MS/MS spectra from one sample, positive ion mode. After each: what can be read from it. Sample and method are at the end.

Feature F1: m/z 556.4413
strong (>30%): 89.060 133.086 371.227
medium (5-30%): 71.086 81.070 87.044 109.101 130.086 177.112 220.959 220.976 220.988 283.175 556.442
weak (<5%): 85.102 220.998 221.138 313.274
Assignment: Likely Octaethylene glycol monododecyl ether, CCCCCCCCCCCCOCCOCCOCCOCCOCCOCCOCCOCCO or a close isomer (C28H58O9, [M+NH4]+). Class: Organooxygen compounds. Estimated probability 0.71. Eluted at 643 s.
Peak assignments: 556.442 = C28H62NO9+ precursor | 371.227 = C16H35O9+ | 283.175 = C12H27O7+ | 221.138 = C10H21O5+ | 177.112 = C8H17O4+ | 133.086 = C6H13O3+ | 109.101 = C8H13+ | 89.060 = C4H9O2+ | 87.044 = C4H7O2+ | 85.102 = C6H13+ | 81.070 = C6H9+ | 71.086 = C5H11+
Structure candidates for C28H58O9 [M+NH4]+, most likely first: Octaethylene glycol monododecyl ether, CCCCCCCCCCCCOCCOCCOCCOCCOCCOCCOCCOCCO, p=71% | none of these, p=29%

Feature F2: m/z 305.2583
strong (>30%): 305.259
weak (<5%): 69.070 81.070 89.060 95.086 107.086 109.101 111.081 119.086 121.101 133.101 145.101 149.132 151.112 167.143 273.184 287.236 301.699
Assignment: By mass alone: 167.143 C11H19O+, 151.112 C10H15O+, 149.132 C11H17+, 145.101 C11H13+, 133.101 C10H13+, 121.101 C9H13+, 119.086 C9H11+, 111.081 C7H11O+, 109.101 C8H13+, 107.086 C8H11+, 95.086 C7H11+, 89.060 C4H9O2+, 81.070 C6H9+, 69.070 C5H9+. Eluted at 642 s.

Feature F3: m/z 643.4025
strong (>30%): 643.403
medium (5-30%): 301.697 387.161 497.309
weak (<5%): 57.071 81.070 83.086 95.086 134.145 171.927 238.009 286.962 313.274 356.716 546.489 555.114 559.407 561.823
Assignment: By mass alone: 95.086 C7H11+, 83.086 C6H11+, 81.070 C6H9+. Eluted at 653 s.

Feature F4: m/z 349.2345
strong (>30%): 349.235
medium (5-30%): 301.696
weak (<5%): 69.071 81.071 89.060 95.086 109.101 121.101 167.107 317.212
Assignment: C19H34NaO4+; most likely C19H34O4 as [M+Na]+. No structure assigned. Another ion of the same compound would help confirm this. Estimated probability 0.81. Eluted at 640 s.
Peak assignments: 349.235 = C19H34NaO4+ precursor | 167.107 = C10H15O2+ | 121.101 = C9H13+ | 109.101 = C8H13+ | 95.086 = C7H11+ | 81.071 = C6H9+ | 69.071 = C5H9+

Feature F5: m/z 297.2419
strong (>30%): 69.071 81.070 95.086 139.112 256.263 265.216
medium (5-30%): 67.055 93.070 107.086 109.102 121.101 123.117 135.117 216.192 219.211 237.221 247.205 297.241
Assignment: Tentatively the lipid FA 17:2;O methyl ester (C18H32O3, [M+H]+). Estimated probability 0.76. Eluted at 654 s.
Peak assignments: 297.241 = C18H33O3+ precursor | 265.216 = C17H29O2+ loss of CH4O | 247.205 = C17H27O+ loss of CH6O2 | 237.221 = C16H29O+ loss of C2H4O2 | 219.211 = C16H27+ loss of C2H6O3 | 139.112 = C9H15O+ | 135.117 = C10H15+ | 123.117 = C9H15+ | 121.101 = C9H13+ | 109.102 = C8H13+ | 107.086 = C8H11+ | 95.086 = C7H11+ | 93.070 = C7H9+ | 81.070 = C6H9+ | 69.071 = C5H9+ | 67.055 = C5H7+

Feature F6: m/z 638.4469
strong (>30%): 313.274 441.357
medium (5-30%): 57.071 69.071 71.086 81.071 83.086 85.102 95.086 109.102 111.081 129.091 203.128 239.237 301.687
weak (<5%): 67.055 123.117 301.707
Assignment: Ranked ion formulas (unconfirmed): C32H64NO11+, score 0.70. If right, neutral C32H60O11, [M+NH4]+. If C32H64NO11+: fragments: 441.357 C26H49O5+, 313.274 C19H37O3+, 239.237 C16H31O+, 203.128 C10H19O4+, 129.091 C7H13O2+, 123.117 C9H15+, 111.081 C7H11O+, 109.102 C8H13+, 95.086 C7H11+, 85.102 C6H13+, 83.086 C6H11+, 81.071 C6H9+, 71.086 C5H11+, 69.071 C5H9+, 57.071 C4H9+. Eluted at 652 s.

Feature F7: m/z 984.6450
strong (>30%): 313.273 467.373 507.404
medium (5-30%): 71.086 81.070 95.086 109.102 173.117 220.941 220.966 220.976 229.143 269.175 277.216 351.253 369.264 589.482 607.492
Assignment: By mass alone: 173.117 C9H17O3+, 109.102 C8H13+, 95.086 C7H11+, 81.070 C6H9+, 71.086 C5H11+. Eluted at 655 s.

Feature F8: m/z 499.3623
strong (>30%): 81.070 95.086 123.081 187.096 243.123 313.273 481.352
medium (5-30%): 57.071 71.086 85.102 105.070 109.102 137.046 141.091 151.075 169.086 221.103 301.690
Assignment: Best ion formula, uncertain: C28H51O7+. Eluted at 654 s.
Peak assignments: 481.352 = C28H49O6+ loss of H2O | 313.273 = C19H37O3+ | 243.123 = C12H19O5+ | 221.103 = C9H17O6+ | 187.096 = C9H15O4+ | 169.086 = C9H13O3+ | 151.075 = C9H11O2+ | 141.091 = C8H13O2+ | 123.081 = C8H11O+ | 109.102 = C8H13+ | 105.070 = C8H9+ | 95.086 = C7H11+ | 85.102 = C6H13+ | 81.070 = C6H9+ | 71.086 = C5H11+ | 57.071 = C4H9+

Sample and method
Study organism: Synechococcus and Environmental
Acquired on: Q-Exactive HF
Preparation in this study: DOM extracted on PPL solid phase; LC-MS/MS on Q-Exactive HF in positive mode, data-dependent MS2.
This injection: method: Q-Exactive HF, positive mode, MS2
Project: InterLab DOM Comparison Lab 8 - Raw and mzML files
